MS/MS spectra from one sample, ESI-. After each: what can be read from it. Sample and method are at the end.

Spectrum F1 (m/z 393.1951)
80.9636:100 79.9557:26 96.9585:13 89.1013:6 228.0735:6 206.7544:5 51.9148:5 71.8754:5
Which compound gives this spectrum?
Tentative composition C18H33O7S-. This ion alone may not settle the call. Some main peaks are unassigned, so the spectrum may be mixed. It comes off at 5.0 min. Collision energy 60.

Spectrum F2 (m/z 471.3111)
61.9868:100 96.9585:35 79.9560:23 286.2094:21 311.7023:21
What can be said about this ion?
Tentative composition C29H43O5-. This scan alone may not settle the call. Some main peaks are unassigned, so the spectrum may be mixed. It comes off at 5.7 min. Collision energy 60.

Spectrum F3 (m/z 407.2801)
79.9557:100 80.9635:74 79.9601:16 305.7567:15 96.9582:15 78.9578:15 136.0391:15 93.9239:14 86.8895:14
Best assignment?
Tentative composition C24H39O5-. This scan alone may not settle the call. Some main peaks are unassigned, so the spectrum may be mixed. It comes off at 5.6 min. Collision energy 60.

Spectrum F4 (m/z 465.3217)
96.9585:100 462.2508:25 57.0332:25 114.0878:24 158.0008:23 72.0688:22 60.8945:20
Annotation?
Tentative composition C27H45O6-. This scan alone may not settle the call. Some main peaks are unassigned, so the spectrum may be mixed. It comes off at 5.1 min. Collision energy 60.

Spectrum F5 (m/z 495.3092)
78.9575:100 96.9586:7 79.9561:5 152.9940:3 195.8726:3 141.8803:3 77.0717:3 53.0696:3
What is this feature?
Tentative composition C29H44NaO5-. This ion alone may not settle the call. Some main peaks are unassigned, so the spectrum may be mixed. It comes off at 5.9 min. Collision energy 60.

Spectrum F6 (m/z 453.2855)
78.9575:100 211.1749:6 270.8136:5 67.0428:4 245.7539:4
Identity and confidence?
Tentative composition C25H41O7-. Some main peaks are unassigned, so the spectrum may be mixed. It comes off at 5.1 min. Collision energy 60.

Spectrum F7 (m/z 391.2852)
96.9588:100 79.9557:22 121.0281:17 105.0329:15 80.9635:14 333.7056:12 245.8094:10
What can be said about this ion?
Composition C24H39O4-; not identified further. This scan alone may not settle the call. Some main peaks are unassigned, so the spectrum may be mixed. It comes off at 5.5 min. Collision energy 60.

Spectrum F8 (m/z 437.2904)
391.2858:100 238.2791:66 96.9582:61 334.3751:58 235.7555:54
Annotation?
Composition C25H41O6-; not identified further. Some main peaks are unassigned, so the spectrum may be mixed. It comes off at 5.4 min. Collision energy 60.

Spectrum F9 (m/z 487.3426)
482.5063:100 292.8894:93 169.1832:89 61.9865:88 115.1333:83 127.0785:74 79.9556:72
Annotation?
Tentative composition C30H47O5-. Some main peaks are unassigned, so the spectrum may be mixed. It comes off at 5.1 min. Collision energy 60.

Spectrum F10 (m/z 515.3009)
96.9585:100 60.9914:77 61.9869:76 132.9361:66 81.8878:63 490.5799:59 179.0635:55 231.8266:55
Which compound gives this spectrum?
Tentative composition C30H43O7-. This scan alone may not settle the call. Some main peaks are unassigned, so the spectrum may be mixed. It comes off at 5.3 min. Collision energy 60.

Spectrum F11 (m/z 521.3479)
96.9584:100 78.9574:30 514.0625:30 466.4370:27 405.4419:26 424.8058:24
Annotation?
Tentative composition C30H49O7-. This ion alone may not settle the call. Some main peaks are unassigned, so the spectrum may be mixed. It comes off at 5.3 min. Collision energy 60.

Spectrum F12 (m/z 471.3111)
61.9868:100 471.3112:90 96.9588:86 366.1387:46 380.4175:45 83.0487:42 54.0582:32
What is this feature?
Tentative composition C29H43O5-. This scan alone may not settle the call. Some main peaks are unassigned, so the spectrum may be mixed. It comes off at 5.9 min. Collision energy 60.

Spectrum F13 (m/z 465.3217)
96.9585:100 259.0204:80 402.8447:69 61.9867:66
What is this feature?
Tentative composition C27H45O6-. Some main peaks are unassigned, so the spectrum may be mixed. It comes off at 5.6 min. Collision energy 60.

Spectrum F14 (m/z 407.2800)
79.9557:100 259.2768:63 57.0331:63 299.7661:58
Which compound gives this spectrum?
Tentative composition C24H39O5-. Some main peaks are unassigned, so the spectrum may be mixed. It comes off at 5.4 min. Collision energy 60.

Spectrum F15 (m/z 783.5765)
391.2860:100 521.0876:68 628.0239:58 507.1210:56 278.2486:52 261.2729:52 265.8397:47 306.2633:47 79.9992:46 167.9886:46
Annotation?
Tentative composition C48H79O8-. This ion alone may not settle the call. Some main peaks are unassigned, so the spectrum may be mixed. It comes off at 5.5 min. Collision energy 60.

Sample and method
Sample origin: Rattus norvegicus
Acquired on: Thermo Q Exactive Orbitrap
This injection: dose: 0.315 g/kg body weight; treatment: Rhododendron molle extract; material: feces; time: 2 weeks; health: CCl4-induced liver fibrosis; sample source: RM
Title: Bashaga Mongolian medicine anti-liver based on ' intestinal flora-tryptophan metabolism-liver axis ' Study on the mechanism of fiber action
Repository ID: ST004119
